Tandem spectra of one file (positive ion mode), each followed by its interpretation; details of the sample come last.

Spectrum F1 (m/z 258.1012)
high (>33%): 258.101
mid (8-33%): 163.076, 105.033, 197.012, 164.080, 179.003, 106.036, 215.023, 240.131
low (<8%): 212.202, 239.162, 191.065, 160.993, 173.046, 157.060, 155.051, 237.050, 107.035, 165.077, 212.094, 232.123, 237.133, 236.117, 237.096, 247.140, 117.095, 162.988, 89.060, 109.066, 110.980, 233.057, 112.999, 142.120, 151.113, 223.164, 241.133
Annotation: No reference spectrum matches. Formula: undetermined. Losses from the precursor: CH2O2 to 212.094. Fragments with one fitting formula: 109.066 C7H9O+, 89.060 C4H9O2+. It comes off at 4.1 min.

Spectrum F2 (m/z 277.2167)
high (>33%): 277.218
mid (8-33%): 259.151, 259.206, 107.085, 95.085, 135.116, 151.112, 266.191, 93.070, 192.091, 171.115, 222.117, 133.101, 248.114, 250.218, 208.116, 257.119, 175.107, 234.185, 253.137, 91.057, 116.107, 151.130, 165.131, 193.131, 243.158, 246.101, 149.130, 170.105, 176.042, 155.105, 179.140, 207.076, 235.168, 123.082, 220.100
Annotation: Main product ions: 259.206 C18H27O+, 107.085 C8H11+, 95.085 C7H11+. Tentative composition C18H29O2+. It comes off at 4.3 min.

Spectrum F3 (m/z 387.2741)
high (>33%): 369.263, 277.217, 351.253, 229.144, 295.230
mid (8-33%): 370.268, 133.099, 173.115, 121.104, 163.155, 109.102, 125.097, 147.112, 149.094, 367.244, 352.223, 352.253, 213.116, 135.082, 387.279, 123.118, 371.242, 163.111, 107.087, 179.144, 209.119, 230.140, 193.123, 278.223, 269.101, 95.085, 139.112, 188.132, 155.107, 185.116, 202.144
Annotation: Main product ions: 369.263 C21H37O5+, 351.253 C21H35O4+, 277.217 C18H29O2+, 229.144 C12H21O4+. Tentative composition C21H39O6+. It comes off at 4.1 min.

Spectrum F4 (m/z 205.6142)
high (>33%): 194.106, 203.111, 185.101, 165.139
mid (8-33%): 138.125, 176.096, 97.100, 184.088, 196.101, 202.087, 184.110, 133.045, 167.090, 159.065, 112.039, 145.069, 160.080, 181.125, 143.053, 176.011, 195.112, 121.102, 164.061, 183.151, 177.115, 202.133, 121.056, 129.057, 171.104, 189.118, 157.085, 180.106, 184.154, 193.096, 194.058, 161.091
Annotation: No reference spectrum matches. Formula: undetermined. It comes off at 4.4 min.

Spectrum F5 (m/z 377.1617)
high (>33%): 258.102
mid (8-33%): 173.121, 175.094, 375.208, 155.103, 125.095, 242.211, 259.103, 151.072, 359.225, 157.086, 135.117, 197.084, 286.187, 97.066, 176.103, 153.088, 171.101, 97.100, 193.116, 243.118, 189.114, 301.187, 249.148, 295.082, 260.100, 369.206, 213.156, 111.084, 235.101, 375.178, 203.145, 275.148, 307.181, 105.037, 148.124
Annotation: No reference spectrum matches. Formula: undetermined. Fragments with one fitting formula: 135.117 C10H15+, 97.100 C7H13+. It comes off at 4.2 min.

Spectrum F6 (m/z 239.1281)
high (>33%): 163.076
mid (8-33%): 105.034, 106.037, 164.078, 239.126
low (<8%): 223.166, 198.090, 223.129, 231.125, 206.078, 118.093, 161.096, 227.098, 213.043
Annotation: Peaks explained: 163.076 C10H11O2+, 161.096 C11H13O+, 105.034 C7H5O+. Ion C13H19O4+, likely [M+H]+ of C13H18O4; structure open. It comes off at 4.1 min.
Structure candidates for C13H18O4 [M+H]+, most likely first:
- 1-(2-hydroxypropoxy)propan-2-yl benzoate, CC(O)COCC(C)OC(=O)c1ccccc1 (13%)
- 1-(1-hydroxypropan-2-yloxy)propan-2-yl benzoate, CC(CO)OCC(C)OC(=O)c1ccccc1 (6%)
- not listed (81%)

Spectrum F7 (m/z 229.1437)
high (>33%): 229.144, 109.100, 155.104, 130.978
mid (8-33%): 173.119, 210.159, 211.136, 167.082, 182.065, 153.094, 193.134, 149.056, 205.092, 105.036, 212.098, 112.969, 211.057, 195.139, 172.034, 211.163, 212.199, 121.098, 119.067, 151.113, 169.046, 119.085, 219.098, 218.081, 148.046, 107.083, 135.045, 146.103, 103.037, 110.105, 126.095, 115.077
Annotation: Main product ions: 151.113 C10H15O+, 119.085 C9H11+, 115.077 C6H11O2+, 109.100 C8H13+. Tentative composition C12H21O4+. Much of the strong signal is not assigned to this ion. It comes off at 4.1 min.

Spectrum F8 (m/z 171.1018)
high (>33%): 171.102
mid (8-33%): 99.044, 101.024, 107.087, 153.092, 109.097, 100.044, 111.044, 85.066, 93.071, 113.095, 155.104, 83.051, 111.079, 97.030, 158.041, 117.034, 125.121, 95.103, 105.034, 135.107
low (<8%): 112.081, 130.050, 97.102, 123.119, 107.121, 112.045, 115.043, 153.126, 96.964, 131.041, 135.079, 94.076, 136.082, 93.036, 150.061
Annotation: Ion formula C9H15O3+; adduct and structure open. It comes off at 4.2 min.

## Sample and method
Organism or sample type: Homo sapiens
Acquired on: maXis (Bruker Daltonics maXis series)
Preparation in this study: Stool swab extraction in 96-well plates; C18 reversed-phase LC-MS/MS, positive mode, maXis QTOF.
Run details: material: human stool
Dataset: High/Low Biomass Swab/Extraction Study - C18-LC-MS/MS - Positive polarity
Tags: HighBiomass, LowBiomass
MassIVE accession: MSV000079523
